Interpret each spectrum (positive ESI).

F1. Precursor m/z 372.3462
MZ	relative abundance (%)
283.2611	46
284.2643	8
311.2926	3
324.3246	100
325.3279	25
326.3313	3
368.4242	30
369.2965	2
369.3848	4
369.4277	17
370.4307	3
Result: Ion formula probably C22H46NO3+. Retention 846 s.

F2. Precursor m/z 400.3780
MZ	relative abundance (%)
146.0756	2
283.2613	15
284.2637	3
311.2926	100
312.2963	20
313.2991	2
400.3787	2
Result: Ion formula probably C24H50NO3+. Retention 571 s.

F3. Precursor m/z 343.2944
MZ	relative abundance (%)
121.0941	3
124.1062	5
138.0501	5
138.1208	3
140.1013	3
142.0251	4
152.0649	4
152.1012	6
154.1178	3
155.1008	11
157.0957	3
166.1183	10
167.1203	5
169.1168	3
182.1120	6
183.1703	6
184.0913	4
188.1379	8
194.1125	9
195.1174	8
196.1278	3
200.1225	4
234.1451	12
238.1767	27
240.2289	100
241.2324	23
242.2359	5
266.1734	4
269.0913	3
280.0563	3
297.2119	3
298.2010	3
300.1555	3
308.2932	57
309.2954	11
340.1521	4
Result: Ion formula probably C19H39N2O3+. Much of the strong signal is not assigned to this ion. Retention 444 s.

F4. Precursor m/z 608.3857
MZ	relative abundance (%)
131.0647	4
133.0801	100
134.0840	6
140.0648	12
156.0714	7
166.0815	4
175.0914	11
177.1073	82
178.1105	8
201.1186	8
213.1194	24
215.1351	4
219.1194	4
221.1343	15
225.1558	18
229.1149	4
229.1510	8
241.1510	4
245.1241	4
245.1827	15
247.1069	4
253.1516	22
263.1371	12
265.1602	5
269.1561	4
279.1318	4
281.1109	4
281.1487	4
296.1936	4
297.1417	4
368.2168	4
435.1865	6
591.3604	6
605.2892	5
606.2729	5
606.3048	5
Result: The ion is C26H58NO14+. A better scan would help confirm this. Much of the strong signal is not assigned to this ion. Retention 290 s.

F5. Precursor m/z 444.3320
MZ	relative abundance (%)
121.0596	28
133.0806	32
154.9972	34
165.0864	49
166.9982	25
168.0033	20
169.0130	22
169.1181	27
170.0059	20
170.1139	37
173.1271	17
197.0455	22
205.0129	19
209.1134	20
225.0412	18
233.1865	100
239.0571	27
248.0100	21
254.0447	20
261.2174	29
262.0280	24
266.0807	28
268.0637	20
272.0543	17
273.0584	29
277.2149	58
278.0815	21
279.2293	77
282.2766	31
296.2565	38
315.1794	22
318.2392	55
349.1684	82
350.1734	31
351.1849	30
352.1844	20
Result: Ion formula probably C24H46NO6+. Much of the strong signal is not assigned to this ion. Retention 572 s.

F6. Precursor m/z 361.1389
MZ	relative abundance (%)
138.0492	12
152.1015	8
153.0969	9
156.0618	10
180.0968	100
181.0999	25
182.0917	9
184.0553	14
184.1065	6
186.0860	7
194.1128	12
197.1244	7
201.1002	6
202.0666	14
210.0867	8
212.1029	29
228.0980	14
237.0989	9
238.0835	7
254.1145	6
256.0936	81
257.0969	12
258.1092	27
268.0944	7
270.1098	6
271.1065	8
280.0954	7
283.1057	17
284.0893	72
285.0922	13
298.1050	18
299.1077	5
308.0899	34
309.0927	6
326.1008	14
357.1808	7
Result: Ion C18H21N2O6+, likely [M+H]+ of C18H20N2O6; structure open. Retention 295 s.

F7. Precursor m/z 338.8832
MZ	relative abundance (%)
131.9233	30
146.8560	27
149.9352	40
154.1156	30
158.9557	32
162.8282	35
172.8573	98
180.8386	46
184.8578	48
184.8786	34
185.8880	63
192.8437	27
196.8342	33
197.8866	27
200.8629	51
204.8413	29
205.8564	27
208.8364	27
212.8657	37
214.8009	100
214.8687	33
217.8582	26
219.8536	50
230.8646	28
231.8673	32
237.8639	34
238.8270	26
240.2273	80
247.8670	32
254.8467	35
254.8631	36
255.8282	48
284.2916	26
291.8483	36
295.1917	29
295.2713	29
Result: Likely inorganic or metal-containing ion. Retention 876 s.

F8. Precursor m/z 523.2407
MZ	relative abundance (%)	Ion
166.0811	22
183.1082	9	C4H15N4O4+
213.1193	35	C5H17N4O5+
215.1349	15
217.0780	48
225.1184	9	C6H17N4O5+
227.1710	9
229.1148	48	C5H17N4O6+
229.1509	8
231.1667	18
232.1139	29
239.1362	10
245.0737	100	C4H13N4O8+
245.1121	9
248.1438	9	C18H18N+
249.1554	11	C9H21N4O4+
261.1425	10
263.1368	16
277.1166	22
279.1313	22
291.1312	10
327.1902	15
330.1635	18
343.1637	11
351.1642	11	C15H27O9+ (loss of C9H8N4)
358.1600	11	C15H24N3O7+ (loss of C9H11NO2)
392.1453	11	C18H22N3O7+ (loss of C6H13NO2)
396.2129	12	C19H30N3O6+ (loss of C5H5NO3)
410.1555	10	C18H24N3O8+ (loss of C6H11NO)
438.2016	11
486.2256	11
503.2176	9
520.2282	12
521.2281	9
521.2611	11
523.2451	19	C24H35N4O9+ (precursor)
Result: Ion C24H35N4O9+, likely [M+H]+ of C24H34N4O9; structure open. A better scan would help confirm this. Retention 231 s.

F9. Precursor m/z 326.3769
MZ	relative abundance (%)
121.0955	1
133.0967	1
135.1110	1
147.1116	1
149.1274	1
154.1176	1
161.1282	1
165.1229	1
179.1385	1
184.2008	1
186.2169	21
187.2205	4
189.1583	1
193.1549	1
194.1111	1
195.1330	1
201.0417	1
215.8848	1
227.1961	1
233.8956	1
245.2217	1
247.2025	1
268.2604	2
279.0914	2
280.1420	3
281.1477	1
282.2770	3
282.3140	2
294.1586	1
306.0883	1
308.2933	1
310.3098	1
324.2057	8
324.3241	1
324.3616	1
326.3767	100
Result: Ion formula probably C22H48N+. Retention 845 s.

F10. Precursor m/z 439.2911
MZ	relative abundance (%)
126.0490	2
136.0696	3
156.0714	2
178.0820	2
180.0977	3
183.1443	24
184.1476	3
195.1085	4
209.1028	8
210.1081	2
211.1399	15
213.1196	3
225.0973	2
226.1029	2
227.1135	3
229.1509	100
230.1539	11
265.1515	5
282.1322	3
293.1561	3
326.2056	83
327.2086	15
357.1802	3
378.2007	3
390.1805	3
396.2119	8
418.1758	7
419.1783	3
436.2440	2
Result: Ion C22H39N4O5+, likely [M+H]+ of C22H38N4O5; structure open. Much of the strong signal is not assigned to this ion. Retention 280 s.

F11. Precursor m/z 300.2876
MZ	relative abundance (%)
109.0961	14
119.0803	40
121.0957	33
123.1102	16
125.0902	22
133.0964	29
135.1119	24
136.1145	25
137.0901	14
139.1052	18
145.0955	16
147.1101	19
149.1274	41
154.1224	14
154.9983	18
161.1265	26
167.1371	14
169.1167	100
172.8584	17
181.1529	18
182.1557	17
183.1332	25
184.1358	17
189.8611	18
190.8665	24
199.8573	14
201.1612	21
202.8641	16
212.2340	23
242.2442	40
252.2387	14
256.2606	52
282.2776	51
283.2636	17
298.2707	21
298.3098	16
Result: Ion formula probably C18H38NO2+. Much of the strong signal is not assigned to this ion. Retention 643 s.

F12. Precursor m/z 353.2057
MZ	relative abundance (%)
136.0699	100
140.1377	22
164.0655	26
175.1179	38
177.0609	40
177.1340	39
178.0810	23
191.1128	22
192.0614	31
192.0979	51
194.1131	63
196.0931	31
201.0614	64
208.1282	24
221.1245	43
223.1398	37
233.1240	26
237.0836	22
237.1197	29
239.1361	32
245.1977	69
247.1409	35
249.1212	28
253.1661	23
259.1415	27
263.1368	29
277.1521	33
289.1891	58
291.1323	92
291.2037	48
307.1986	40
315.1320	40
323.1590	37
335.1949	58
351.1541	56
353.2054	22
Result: Ion formula probably C18H29N2O5+. The call may need more than this one scan. Retention 333 s.

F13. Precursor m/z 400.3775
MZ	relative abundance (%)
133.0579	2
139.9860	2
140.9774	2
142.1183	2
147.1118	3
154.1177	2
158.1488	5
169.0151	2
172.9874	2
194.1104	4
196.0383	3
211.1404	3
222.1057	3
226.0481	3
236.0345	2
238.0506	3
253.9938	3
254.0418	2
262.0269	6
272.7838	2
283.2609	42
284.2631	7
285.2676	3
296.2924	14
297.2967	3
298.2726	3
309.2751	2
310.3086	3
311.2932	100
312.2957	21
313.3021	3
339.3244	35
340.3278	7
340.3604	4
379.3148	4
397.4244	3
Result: Ion formula probably C24H50NO3+. Retention 596 s.

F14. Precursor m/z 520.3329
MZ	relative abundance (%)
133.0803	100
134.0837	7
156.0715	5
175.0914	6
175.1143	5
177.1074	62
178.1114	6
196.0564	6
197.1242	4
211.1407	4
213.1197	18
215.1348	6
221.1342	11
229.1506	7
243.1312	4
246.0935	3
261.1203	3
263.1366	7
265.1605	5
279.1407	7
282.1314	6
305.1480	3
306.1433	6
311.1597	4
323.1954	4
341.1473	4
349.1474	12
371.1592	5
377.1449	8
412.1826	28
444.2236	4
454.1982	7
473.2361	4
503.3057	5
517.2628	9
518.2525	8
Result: The ion is C22H50NO12+. A better scan would help confirm this. Much of the strong signal is not assigned to this ion. Retention 273 s.

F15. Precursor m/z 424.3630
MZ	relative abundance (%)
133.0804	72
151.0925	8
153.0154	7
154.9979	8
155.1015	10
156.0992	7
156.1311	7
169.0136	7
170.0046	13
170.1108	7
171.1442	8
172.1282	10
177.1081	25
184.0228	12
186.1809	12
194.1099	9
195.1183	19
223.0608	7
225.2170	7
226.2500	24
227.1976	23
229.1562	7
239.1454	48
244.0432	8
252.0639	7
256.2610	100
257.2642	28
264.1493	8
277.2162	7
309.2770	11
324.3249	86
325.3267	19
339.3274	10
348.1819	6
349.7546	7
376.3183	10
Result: Ion formula probably C22H50NO6+. Retention 619 s.

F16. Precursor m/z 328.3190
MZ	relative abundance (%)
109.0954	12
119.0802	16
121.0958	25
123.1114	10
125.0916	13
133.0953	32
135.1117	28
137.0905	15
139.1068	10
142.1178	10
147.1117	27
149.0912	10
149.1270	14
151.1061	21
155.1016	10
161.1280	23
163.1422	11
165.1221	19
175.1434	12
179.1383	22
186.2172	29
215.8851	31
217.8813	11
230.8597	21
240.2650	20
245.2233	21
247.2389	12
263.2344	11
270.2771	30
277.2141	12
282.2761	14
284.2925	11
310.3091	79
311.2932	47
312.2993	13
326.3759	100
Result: Ion formula probably C20H42NO2+. Much of the strong signal is not assigned to this ion. Retention 702 s.

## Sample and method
Sample origin: Aspergillus terreus
Acquired on: impact II
Method: impact II
Medium: YPD
Strain: NIH2624
Title: Aspergillus terreus NIH2624 in different media
